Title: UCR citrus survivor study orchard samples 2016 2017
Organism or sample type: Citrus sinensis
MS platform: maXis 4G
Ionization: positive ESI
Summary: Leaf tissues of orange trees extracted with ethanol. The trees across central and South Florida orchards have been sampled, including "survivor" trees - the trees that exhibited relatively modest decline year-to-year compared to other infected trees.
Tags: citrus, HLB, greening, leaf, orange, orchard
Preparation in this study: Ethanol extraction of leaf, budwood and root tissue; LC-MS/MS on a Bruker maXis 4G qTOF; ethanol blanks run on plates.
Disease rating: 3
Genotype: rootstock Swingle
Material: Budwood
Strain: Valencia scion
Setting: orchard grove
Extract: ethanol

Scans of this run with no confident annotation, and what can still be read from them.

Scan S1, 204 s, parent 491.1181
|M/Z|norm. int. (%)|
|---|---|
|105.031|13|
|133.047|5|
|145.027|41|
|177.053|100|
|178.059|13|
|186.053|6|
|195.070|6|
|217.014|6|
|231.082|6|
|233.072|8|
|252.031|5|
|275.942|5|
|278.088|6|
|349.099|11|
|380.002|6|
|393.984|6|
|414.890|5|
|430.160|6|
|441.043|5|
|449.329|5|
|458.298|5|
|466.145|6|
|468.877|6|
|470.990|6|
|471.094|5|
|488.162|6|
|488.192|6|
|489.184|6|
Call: Tentative composition C23H23O12+.
Assigned peaks: 231.082 C17H11O+; 177.053 C10H9O3+; 145.027 C9H5O2+

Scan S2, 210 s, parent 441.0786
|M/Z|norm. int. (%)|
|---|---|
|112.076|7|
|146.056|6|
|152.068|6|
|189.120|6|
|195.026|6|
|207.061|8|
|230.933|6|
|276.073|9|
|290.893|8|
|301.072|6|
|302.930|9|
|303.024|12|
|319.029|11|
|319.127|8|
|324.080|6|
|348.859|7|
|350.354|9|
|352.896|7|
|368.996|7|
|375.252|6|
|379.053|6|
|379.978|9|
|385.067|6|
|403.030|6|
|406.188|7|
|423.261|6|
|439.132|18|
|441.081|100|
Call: The ion is C20H18NaO10+. This ion alone may not settle the call.

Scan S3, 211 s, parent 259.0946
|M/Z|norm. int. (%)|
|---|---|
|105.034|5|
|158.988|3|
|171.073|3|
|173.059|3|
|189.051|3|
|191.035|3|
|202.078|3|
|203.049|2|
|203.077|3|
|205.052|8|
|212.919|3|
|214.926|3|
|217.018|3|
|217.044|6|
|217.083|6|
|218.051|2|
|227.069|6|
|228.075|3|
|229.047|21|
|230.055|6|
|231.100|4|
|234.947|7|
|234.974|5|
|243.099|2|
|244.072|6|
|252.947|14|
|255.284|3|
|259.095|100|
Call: Tentative composition C15H15O4+. A better scan would help confirm this.

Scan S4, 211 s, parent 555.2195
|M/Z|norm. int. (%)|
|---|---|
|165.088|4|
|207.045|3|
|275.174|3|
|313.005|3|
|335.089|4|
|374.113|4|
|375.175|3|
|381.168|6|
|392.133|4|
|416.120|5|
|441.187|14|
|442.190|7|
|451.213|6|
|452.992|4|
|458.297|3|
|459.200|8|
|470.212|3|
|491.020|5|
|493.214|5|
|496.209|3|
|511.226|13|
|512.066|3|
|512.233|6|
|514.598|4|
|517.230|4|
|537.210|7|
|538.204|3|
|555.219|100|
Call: Tentative composition C28H36NaO10+.
Assigned peaks: 555.219 precursor; 537.210 C28H34NaO9+; 511.226 C27H36NaO8+; 451.213 C27H31O6+; 375.175 C19H28NaO6+; 335.089 C18H16NaO5+; 165.088 C8H14NaO2+

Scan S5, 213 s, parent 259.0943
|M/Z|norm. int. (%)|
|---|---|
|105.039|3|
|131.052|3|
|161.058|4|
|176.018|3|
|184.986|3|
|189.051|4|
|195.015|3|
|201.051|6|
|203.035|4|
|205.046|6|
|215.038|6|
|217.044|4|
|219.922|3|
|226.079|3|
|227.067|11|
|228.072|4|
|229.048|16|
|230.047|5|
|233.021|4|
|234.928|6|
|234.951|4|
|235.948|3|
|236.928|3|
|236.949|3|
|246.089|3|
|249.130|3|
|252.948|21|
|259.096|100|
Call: The ion is C15H15O4+. A better scan would help confirm this.

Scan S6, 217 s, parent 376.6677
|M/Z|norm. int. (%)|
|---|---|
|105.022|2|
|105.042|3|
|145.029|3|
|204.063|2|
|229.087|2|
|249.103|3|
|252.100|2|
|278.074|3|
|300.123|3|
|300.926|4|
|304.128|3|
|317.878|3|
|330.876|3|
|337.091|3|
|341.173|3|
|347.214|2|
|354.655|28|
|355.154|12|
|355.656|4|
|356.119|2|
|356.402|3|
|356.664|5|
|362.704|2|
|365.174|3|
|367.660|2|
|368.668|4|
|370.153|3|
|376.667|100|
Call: Likely inorganic or metal-containing ion. A better scan would help confirm this.

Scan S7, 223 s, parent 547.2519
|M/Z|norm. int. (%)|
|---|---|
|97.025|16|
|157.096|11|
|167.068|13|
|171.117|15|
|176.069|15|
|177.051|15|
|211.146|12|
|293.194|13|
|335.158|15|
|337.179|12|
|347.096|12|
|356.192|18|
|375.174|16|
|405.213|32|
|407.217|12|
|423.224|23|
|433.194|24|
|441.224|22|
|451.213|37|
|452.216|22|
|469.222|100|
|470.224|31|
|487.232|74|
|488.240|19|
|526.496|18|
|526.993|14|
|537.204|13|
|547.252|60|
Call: Tentative composition C29H39O10+. A better scan would help confirm this.
Assigned peaks: 547.252 precursor; 487.232 C27H35O8+; 469.222 C27H33O7+; 451.213 C27H31O6+; 441.224 C26H33O6+; 405.213 C19H33O9+; 347.096 C14H19O10+; 337.179 C22H25O3+; 293.194 C14H29O6+; 171.117 C13H15+

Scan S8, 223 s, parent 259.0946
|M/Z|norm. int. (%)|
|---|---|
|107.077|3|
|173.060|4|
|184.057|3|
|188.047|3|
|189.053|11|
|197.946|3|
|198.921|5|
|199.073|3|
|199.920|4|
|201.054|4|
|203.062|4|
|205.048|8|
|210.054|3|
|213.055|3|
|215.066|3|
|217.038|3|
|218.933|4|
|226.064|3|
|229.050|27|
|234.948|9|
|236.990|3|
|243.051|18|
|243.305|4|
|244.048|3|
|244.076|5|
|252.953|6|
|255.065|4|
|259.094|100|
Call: The ion is C15H15O4+. A better scan would help confirm this.

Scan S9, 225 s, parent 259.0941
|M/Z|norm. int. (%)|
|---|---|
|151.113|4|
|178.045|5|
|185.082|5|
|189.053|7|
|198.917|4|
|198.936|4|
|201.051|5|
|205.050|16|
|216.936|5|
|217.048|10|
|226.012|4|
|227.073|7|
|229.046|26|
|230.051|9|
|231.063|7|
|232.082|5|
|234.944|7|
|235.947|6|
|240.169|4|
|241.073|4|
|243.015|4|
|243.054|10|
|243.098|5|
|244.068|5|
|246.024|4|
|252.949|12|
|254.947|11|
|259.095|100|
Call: Tentative composition C13H16NaO4+.

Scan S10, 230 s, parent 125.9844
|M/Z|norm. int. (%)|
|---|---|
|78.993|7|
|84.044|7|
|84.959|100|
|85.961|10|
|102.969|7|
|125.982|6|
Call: Reads as calcium adduct ion (CaC3H4NO2+).

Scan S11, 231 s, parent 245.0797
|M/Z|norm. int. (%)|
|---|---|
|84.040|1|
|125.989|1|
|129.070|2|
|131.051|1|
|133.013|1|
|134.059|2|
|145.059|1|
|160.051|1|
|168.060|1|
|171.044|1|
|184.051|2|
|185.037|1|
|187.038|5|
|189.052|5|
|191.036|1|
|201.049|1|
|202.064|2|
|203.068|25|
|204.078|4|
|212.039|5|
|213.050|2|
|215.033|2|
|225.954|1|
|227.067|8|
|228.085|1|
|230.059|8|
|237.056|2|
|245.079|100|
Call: Tentative composition C14H13O4+.

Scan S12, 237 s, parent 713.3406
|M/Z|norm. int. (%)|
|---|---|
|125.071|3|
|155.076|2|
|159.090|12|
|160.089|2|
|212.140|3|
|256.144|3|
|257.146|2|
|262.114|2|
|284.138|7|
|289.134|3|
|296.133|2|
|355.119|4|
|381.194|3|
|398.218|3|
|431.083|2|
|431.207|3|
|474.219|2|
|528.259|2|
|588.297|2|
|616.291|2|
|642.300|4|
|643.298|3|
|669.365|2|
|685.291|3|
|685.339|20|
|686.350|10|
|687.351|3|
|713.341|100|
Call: C37H45N8O7+; most likely C37H44N8O7 as [M+H]+. No structure assigned. Likely class: Carboxylic acids and derivatives.
Structure candidates for C37H44N8O7 [M+H]+, most likely first: CC1NC(=O)CNC(=O)CNC(=O)C(Cc2ccccc2)NC(=O)C(Cc2c[nH]c3ccccc23)NC(=O)C2CCCN2C(=O)C2CCCN2C1=O (in silico) (21%); none of these (79%)
Assigned peaks: 713.341 precursor; 643.298 C33H39N8O6+; 642.300 C34H40N7O6+; 616.291 C32H38N7O6+; 431.083 C19H11N8O5+; 284.138 C16H18N3O2+; 262.114 C8H16N5O5+; 256.144 C15H18N3O+; 159.090 C10H11N2+; 125.071 C6H9N2O+

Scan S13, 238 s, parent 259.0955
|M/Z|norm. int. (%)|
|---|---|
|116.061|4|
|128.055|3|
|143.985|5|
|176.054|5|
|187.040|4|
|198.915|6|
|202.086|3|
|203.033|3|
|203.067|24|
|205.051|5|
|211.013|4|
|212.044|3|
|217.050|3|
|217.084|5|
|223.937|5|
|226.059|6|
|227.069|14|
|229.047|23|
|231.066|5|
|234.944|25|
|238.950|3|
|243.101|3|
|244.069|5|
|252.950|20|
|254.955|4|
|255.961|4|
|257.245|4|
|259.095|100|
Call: The ion is C15H15O4+. A better scan would help confirm this.

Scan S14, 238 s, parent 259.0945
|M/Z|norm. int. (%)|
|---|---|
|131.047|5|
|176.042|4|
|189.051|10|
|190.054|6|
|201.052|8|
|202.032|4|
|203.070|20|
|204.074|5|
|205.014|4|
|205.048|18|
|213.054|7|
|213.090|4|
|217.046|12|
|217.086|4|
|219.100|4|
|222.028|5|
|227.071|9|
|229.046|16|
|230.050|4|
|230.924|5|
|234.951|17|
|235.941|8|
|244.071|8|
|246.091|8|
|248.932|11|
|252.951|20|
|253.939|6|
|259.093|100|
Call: Mass differences fit C3H6 to 217.046, CH2O2 to 213.090, C2H6O to 213.054.

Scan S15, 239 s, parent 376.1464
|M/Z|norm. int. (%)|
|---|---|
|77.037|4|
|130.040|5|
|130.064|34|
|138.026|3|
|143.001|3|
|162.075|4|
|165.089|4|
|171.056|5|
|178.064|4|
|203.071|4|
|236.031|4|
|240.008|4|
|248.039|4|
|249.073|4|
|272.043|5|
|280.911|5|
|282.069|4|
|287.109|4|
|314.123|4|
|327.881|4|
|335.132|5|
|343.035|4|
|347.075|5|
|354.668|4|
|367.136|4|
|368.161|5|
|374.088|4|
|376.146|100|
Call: Tentative composition C18H22N3O6+. A better scan would help confirm this.
Assigned peaks: 376.146 precursor; 203.071 C12H11O3+; 178.064 C13H8N+; 171.056 C10H7N2O+; 162.075 C6H12NO4+; 130.064 C9H8N+; 130.040 C7H4N3+; 77.037 C6H5+

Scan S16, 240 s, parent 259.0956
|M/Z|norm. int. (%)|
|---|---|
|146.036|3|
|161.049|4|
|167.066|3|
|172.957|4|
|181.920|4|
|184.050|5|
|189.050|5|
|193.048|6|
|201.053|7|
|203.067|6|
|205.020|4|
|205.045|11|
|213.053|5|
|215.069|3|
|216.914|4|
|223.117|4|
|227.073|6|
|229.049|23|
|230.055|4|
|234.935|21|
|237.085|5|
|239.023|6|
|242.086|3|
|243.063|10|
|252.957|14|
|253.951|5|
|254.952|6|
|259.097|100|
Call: Tentative composition C15H15O4+.

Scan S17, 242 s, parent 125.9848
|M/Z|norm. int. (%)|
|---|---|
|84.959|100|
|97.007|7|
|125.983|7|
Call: Likely inorganic or metal-containing ion.

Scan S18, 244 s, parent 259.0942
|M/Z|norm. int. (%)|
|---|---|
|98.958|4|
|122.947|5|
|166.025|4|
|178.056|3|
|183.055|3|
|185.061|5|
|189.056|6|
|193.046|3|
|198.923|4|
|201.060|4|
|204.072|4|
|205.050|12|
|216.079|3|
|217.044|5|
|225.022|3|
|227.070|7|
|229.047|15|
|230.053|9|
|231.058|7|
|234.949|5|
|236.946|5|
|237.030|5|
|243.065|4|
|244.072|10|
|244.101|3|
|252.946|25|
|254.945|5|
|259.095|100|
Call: The ion is C15H15O4+. A better scan would help confirm this.

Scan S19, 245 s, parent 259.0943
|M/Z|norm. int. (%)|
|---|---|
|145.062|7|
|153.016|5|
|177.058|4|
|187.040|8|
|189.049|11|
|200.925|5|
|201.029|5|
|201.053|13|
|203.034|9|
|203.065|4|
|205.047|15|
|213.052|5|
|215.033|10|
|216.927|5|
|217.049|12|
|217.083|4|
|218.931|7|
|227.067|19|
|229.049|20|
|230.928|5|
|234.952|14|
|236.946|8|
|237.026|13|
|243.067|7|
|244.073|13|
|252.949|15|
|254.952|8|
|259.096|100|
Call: The ion is C15H15O4+. A better scan would help confirm this.
